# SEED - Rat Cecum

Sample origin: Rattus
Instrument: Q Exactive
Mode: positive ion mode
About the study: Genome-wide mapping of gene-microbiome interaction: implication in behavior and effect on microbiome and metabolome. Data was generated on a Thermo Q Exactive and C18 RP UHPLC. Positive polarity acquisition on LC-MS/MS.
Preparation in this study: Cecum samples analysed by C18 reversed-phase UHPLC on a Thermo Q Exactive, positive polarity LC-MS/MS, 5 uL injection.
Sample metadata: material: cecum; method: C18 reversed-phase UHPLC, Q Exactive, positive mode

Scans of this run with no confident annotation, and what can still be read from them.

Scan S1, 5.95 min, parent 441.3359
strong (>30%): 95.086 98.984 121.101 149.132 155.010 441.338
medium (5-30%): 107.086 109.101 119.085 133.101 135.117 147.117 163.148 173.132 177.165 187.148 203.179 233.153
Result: The ion is C29H45O3+. A better scan would help confirm this. Estimated probability 0.96.
Assigned peaks: m/z 95.086 C7H11+ | m/z 107.086 C8H11+ | m/z 109.101 C8H13+ | m/z 119.085 C9H11+ | m/z 121.101 C9H13+ | m/z 133.101 C10H13+ | m/z 135.117 C10H15+ | m/z 147.117 C11H15+ | m/z 149.132 C11H17+ | m/z 163.148 C12H19+ | m/z 173.132 C13H17+ | m/z 177.165 C13H21+ | m/z 187.148 C14H19+ | m/z 203.179 C15H23+ | m/z 233.153 C15H21O2+ | m/z 441.338 precursor

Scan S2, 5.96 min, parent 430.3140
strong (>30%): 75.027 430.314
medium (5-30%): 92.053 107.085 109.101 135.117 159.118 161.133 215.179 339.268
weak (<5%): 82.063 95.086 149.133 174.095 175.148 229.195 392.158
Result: Ion C27H44NOS+, likely [M+H-2H2O]+ of C27H47NO3S; structure open. A better scan would help confirm this. Estimated probability 0.76.
Assigned peaks: m/z 75.027 C3H7S+ | m/z 92.053 C3H10NS+ | m/z 95.086 C7H11+ | m/z 107.085 C8H11+ | m/z 109.101 C8H13+ | m/z 135.117 C10H15+ | m/z 161.133 C12H17+ | m/z 174.095 C8H16NOS+ | m/z 215.179 C16H23+ | m/z 229.195 C17H25+ | m/z 339.268 C24H35O+ (C3H9NS lost) | m/z 430.314 precursor
Ranked candidates for C27H47NO3S [M+H-2H2O]+: CSCCNC(=O)CCC(C)C1CCC2C3C(O)CC4CC(O)CCC4(C)C3CCC12C, p=0.17 | CSCCNC(=O)CCC(C)C1CCC2C3CC(O)C4CC(O)CCC4(C)C3CCC12C (in silico), p=0.08 | CSCCNC(=O)CCC(C)C1CCC2C3CCC4CC(O)CCC4(C)C3CC(O)C12C, p=0.03 | not listed, p=0.72

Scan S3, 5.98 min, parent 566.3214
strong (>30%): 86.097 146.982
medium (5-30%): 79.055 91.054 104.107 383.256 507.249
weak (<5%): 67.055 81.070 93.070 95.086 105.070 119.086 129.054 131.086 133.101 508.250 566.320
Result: Ion C28H50NNaO7P+, likely [M+Na]+ of C28H50NO7P; structure open. Likely class: Glycerophospholipids. Estimated probability 0.98.
Assigned peaks: m/z 67.055 C5H7+ | m/z 79.055 C6H7+ | m/z 86.097 C5H12N+ | m/z 91.054 C7H7+ | m/z 104.107 C5H14NO+ | m/z 119.086 C9H11+ | m/z 146.982 C2H5NaO4P+ | m/z 507.249 C25H41NaO7P+ (C3H9N lost) | m/z 566.320 precursor

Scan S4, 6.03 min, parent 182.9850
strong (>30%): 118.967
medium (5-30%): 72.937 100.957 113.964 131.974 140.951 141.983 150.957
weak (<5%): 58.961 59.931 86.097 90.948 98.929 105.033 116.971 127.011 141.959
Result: Reads as inorganic or metal-containing ion. Estimated probability 0.80.

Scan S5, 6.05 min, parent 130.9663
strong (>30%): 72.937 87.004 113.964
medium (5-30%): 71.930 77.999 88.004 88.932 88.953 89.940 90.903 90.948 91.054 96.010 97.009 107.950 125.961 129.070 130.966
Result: Reads as inorganic or metal-containing ion. Estimated probability 0.80.

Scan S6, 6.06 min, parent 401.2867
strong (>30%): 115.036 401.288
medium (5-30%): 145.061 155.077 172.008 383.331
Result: Ion formula probably C20H42NaO6+. A better scan would help confirm this.

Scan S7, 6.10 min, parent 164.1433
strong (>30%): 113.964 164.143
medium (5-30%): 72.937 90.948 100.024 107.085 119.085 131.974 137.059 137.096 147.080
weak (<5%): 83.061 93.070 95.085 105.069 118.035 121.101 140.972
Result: Reads as inorganic or metal-containing ion. A better scan would help confirm this. Estimated probability 0.78.

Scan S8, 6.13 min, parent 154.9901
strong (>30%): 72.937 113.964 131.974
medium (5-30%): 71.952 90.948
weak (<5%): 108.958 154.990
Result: Reads as inorganic or metal-containing ion. Estimated probability 0.80.

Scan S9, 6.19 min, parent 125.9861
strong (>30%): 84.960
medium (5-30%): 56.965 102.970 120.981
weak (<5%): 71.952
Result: Reads as calcium adduct ion (CaC3H4NO2+). Estimated probability 0.65.

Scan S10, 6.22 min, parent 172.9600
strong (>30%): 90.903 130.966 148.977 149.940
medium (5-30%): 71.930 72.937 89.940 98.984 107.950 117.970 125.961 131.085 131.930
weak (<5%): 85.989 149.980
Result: Reads as inorganic or metal-containing ion. Estimated probability 0.80.

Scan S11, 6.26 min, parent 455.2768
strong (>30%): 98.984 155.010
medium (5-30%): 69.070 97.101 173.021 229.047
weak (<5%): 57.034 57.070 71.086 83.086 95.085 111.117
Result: Tentatively the lipid LPG O-15:1 (C21H43O8P, [M+H]+). Estimated probability 0.51.
Assigned peaks: m/z 57.034 C3H5O+ | m/z 57.070 C4H9+ | m/z 69.070 C5H9+ | m/z 71.086 C5H11+ | m/z 83.086 C6H11+ | m/z 97.101 C7H13+ | m/z 98.984 H4O4P+ | m/z 155.010 C3H8O5P+ | m/z 173.021 C3H10O6P+ | m/z 229.047 C6H14O7P+

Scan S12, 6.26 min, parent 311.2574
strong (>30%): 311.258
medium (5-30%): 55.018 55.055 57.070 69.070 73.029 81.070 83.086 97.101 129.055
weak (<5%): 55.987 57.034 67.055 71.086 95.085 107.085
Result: Tentatively the lipid MG 16:1 (C19H36O4, [M+H-H2O]+). Estimated probability 0.62.
Assigned peaks: m/z 55.018 C3H3O+ | m/z 55.055 C4H7+ | m/z 57.034 C3H5O+ | m/z 57.070 C4H9+ | m/z 67.055 C5H7+ | m/z 69.070 C5H9+ | m/z 71.086 C5H11+ | m/z 73.029 C3H5O2+ | m/z 81.070 C6H9+ | m/z 83.086 C6H11+ | m/z 95.085 C7H11+ | m/z 97.101 C7H13+ | m/z 107.085 C8H11+ | m/z 129.055 C6H9O3+ | m/z 311.258 precursor

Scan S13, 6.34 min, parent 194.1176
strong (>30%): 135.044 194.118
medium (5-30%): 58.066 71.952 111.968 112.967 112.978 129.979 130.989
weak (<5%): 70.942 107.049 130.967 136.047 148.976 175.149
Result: Ion C11H16NO2+, likely [M]+ of C11H16NO2; structure open. Estimated probability 0.81.
Assigned peaks: m/z 58.066 C3H8N+ | m/z 107.049 C7H7O+ (C4H9NO lost) | m/z 135.044 C8H7O2+ (C3H9N lost) | m/z 194.118 precursor
Ranked candidates for C11H16NO2 [M]+: (4-carboxyphenyl)methyl-trimethylazanium, C[N+](C)(C)Cc1ccc(C(=O)O)cc1, p=0.48 | (3-carboxyphenyl)methyl-trimethylazanium, C[N+](C)(C)Cc1cccc(C(=O)O)c1, p=0.03 | not listed, p=0.49

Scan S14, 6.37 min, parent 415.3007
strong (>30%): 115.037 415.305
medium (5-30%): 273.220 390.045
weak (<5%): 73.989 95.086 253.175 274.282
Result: Mass differences fit C2H8NO4P to 274.282. Small ions: 95.086 C7H11+.

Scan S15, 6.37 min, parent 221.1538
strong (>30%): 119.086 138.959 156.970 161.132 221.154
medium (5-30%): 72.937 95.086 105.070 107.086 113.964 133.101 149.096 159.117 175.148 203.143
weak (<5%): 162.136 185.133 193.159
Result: Ion C14H21O2+, likely [M+H]+ of C14H20O2; structure open. Estimated probability 0.89.
Assigned peaks: m/z 95.086 C7H11+ | m/z 105.070 C8H9+ | m/z 107.086 C8H11+ | m/z 119.086 C9H11+ | m/z 133.101 C10H13+ (C4H8O2 lost) | m/z 149.096 C10H13O+ (C4H8O lost) | m/z 159.117 C12H15+ (C2H6O2 lost) | m/z 161.132 C12H17+ (C2H4O2 lost) | m/z 175.148 C13H19+ (CH2O2 lost) | m/z 185.133 C14H17+ (2 H2O lost) | m/z 193.159 C13H21O+ (CO lost) | m/z 203.143 C14H19O+ (H2O lost) | m/z 221.154 precursor

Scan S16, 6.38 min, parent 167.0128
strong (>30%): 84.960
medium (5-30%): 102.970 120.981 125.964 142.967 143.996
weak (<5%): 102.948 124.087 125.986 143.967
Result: Reads as inorganic or metal-containing ion. Estimated probability 0.80.

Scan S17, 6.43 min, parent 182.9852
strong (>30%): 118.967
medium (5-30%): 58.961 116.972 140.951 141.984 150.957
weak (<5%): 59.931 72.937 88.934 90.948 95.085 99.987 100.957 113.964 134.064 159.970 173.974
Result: Reads as inorganic or metal-containing ion. Estimated probability 0.80.

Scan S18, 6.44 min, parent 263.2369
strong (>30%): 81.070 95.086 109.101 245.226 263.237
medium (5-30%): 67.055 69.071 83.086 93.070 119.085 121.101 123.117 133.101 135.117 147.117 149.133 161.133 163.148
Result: The ion is C18H31O+. Likely class: Fatty Acyls. Estimated probability 1.00.
Assigned peaks: m/z 67.055 C5H7+ | m/z 69.071 C5H9+ | m/z 81.070 C6H9+ | m/z 83.086 C6H11+ | m/z 93.070 C7H9+ | m/z 95.086 C7H11+ | m/z 109.101 C8H13+ | m/z 119.085 C9H11+ | m/z 121.101 C9H13+ | m/z 123.117 C9H15+ | m/z 133.101 C10H13+ | m/z 135.117 C10H15+ | m/z 147.117 C11H15+ | m/z 149.133 C11H17+ | m/z 161.133 C12H17+ | m/z 163.148 C12H19+ | m/z 245.226 C18H29+ (H2O lost) | m/z 263.237 precursor

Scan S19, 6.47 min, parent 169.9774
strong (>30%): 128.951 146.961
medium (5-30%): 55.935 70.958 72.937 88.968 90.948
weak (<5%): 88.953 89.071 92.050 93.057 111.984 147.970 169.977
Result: Reads as inorganic or metal-containing ion. Estimated probability 0.80.

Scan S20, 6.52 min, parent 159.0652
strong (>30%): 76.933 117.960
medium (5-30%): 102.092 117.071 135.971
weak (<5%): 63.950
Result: Reads as inorganic or metal-containing ion. Estimated probability 0.80.

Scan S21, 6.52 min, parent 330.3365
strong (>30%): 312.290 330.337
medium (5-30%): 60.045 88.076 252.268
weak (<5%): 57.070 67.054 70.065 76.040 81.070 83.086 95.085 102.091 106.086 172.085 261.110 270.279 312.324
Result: The ion is C20H44NO2+. Estimated probability 0.95.
Assigned peaks: m/z 57.070 C4H9+ | m/z 60.045 C2H6NO+ | m/z 67.054 C5H7+ | m/z 70.065 C4H8N+ | m/z 76.040 C2H6NO2+ | m/z 81.070 C6H9+ | m/z 83.086 C6H11+ | m/z 88.076 C4H10NO+ | m/z 95.085 C7H11+ | m/z 102.091 C5H12NO+ | m/z 106.086 C4H12NO2+ | m/z 252.268 C17H34N+ (C3H10O2 lost) | m/z 270.279 C17H36NO+ (C3H8O lost) | m/z 330.337 precursor

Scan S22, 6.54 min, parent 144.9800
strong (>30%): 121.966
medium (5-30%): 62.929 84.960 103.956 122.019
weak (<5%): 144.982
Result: Reads as inorganic or metal-containing ion. Estimated probability 0.80.

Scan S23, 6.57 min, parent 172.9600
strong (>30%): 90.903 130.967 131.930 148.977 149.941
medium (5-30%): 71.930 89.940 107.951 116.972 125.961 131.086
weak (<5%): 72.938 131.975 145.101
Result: Reads as inorganic or metal-containing ion. Estimated probability 0.80.

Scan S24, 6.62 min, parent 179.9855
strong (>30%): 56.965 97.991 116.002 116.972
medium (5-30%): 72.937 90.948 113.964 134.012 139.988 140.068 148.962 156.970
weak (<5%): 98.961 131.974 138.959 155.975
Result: Reads as inorganic or metal-containing ion. Estimated probability 0.80.

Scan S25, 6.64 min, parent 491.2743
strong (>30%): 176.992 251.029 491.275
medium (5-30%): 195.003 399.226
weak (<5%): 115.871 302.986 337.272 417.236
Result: Probably LPG O-16:1, C22H45O8P, as [M+Na]+. Estimated probability 0.70.
Assigned peaks: m/z 176.992 C3H7NaO5P+ | m/z 195.003 C3H9NaO6P+ | m/z 251.029 C6H13NaO7P+ | m/z 399.226 C19H37NaO5P+ (C3H8O3 lost) | m/z 491.275 precursor
